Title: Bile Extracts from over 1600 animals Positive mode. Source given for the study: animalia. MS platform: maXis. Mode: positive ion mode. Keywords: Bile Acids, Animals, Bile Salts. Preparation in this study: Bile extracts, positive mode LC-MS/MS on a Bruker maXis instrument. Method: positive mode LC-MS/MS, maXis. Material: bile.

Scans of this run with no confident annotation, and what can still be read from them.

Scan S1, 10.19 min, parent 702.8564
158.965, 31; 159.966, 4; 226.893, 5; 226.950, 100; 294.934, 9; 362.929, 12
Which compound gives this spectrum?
Reads as salt cluster ion (C7H14O21P2Na9+). A better scan would help confirm this. Estimated probability 0.80.

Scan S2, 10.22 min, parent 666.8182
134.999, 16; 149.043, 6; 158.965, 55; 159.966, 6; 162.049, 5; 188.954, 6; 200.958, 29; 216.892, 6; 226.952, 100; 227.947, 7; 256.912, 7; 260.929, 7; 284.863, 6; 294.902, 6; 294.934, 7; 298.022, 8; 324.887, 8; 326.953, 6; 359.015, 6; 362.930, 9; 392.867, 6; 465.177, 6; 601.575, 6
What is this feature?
Likely inorganic or metal-containing ion. A better scan would help confirm this. Estimated probability 0.78.

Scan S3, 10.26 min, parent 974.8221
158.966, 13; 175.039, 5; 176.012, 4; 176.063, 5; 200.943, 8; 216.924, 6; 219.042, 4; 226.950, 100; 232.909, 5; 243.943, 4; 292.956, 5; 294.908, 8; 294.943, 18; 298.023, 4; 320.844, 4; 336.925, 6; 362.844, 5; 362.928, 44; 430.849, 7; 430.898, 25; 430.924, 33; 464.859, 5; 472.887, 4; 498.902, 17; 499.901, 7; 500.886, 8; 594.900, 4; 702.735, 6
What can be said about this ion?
Ion formula probably C63H108NO6+. A better scan would help confirm this. Much of the strong signal is not assigned to this ion.

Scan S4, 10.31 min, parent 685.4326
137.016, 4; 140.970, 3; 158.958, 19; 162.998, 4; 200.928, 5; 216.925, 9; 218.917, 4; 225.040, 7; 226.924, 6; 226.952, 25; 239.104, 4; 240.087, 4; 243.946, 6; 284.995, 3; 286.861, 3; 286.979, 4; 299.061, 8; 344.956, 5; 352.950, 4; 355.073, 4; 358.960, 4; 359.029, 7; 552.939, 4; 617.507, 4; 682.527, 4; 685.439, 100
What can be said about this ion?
Likely siloxane background ion. A better scan would help confirm this. Estimated probability 0.93.

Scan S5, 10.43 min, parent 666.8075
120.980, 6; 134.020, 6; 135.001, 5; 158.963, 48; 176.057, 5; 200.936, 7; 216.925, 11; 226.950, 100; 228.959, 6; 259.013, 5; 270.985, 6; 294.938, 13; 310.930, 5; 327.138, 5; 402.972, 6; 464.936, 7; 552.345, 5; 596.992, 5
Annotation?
Likely inorganic or metal-containing ion. A better scan would help confirm this. Estimated probability 0.73.

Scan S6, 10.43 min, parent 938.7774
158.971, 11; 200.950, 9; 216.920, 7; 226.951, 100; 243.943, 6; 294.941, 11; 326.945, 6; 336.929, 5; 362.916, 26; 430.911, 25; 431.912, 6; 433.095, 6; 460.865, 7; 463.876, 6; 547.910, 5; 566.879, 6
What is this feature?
Ion formula probably C57H105NNaO7+. This ion alone may not settle the call. Much of the strong signal is not assigned to this ion.

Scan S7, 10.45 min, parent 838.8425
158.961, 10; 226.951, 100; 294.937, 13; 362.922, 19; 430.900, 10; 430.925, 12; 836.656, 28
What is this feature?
Reads as salt cluster ion (C12H8O20F6Na11+). Estimated probability 0.89.

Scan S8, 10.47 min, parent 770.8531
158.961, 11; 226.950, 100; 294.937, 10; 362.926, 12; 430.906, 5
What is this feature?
Reads as salt cluster ion (C11H7O18F6Na10+). Estimated probability 0.90.

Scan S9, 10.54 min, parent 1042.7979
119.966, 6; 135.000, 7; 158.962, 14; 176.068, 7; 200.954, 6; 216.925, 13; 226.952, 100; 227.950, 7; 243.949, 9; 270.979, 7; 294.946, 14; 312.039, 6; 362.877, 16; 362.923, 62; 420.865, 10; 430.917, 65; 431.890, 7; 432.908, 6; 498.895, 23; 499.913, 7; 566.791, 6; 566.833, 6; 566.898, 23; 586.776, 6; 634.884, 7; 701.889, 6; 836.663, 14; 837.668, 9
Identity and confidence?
Reads as salt cluster ion (C15H11O26F6Na14+). Estimated probability 0.94.

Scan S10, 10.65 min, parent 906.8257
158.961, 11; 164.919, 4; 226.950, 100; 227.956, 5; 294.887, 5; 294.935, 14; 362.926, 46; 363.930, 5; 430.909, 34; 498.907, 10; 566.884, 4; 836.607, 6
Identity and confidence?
Reads as salt cluster ion (C13H13O26Na14+). Estimated probability 0.90.

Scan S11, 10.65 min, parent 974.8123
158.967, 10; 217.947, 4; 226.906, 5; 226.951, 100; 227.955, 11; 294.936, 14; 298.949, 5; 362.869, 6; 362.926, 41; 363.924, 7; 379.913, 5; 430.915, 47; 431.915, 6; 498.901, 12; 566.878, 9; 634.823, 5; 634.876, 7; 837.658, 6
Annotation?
Reads as salt cluster ion (C14H14O28Na15+). Estimated probability 0.65.

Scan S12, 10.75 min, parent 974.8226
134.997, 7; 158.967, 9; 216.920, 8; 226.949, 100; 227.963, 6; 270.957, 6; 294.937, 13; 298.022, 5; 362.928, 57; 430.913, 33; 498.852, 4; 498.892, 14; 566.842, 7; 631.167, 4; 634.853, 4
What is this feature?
Reads as salt cluster ion (C14H14O28Na15+). Estimated probability 0.65.

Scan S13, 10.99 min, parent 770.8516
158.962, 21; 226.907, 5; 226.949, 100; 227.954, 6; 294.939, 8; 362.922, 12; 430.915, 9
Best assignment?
Reads as salt cluster ion (C11H7O18F6Na10+). A better scan would help confirm this. Estimated probability 0.88.

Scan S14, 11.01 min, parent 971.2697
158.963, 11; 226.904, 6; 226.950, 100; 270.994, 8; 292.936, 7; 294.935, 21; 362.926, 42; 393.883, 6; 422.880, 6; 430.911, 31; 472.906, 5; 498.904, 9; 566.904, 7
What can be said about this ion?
Likely siloxane background ion. A better scan would help confirm this. Estimated probability 0.85.

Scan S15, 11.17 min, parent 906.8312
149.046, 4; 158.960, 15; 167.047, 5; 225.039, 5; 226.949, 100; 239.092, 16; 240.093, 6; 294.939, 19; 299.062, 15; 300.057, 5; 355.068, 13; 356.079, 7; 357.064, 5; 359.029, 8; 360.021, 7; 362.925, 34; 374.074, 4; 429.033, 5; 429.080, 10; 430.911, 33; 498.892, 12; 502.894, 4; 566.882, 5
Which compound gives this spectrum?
Reads as salt cluster ion (C13H9O22F6Na12+). A better scan would help confirm this. Estimated probability 0.52.

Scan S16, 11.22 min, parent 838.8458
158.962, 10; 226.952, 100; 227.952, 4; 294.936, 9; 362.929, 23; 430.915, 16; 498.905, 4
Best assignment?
Reads as salt cluster ion (C12H8O20F6Na11+). Estimated probability 0.89.

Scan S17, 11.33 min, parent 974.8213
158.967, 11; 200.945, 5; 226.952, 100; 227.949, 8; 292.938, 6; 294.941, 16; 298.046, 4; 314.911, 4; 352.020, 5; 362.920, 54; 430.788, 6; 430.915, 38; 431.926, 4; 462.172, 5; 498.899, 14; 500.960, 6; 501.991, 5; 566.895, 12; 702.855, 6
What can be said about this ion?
Reads as salt cluster ion (C14H14O28Na15+). Estimated probability 0.65.

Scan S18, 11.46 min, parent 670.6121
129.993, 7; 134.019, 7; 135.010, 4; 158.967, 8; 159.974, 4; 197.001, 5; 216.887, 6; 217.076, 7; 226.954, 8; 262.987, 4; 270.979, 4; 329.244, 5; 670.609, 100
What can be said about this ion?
Likely inorganic or metal-containing ion. A better scan would help confirm this. Estimated probability 0.78.

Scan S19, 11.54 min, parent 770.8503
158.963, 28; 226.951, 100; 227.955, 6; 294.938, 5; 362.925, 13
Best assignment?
Reads as salt cluster ion (C11H7O18F6Na10+). Estimated probability 0.90.
